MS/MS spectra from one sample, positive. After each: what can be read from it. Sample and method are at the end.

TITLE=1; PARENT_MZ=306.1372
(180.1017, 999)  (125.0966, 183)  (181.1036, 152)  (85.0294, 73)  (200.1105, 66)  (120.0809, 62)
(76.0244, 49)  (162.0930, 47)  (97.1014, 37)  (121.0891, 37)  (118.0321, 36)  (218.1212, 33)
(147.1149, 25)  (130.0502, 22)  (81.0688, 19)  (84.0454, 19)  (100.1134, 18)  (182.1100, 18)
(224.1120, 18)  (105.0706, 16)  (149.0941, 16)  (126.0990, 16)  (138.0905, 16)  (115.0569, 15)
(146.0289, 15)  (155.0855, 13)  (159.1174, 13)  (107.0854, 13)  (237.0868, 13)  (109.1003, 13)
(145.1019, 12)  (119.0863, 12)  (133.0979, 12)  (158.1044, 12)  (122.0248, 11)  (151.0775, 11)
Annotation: Likely formula C13H23NO5S ([M+H]+, ion C13H24NO5S+). This scan alone may not settle the call. tR 251 s.

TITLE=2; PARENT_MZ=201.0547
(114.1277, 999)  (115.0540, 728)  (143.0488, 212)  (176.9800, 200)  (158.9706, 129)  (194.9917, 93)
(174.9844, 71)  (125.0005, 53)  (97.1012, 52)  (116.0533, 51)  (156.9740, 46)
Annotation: Losses from the precursor: C3H2O3 to 115.0540. The ion is C12H9O3+. Much of the strong signal is not assigned to this ion. tR 248 s.

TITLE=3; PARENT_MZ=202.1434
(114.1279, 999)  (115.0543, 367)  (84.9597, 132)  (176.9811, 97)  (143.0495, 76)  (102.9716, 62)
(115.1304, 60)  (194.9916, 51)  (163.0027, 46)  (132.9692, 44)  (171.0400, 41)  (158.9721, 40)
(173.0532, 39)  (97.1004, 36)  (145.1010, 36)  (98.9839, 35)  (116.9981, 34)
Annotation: Likely N-Acetylaminooctanoic acid, CCCCCCC(NC(C)=O)C(=O)O (C10H19NO3, [M+H]+). Class: Carboxylic acids and derivatives. tR 246 s.
Candidates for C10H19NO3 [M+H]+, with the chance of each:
- N-Acetylaminooctanoic acid, CCCCCCC(NC(C)=O)C(=O)O 0.74
- other 0.26

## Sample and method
Organism: Homo sapiens
Acquired on: impact
Method: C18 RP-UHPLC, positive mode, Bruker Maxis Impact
Material: Urine
Clinical group: non-type 1 diabetes
Data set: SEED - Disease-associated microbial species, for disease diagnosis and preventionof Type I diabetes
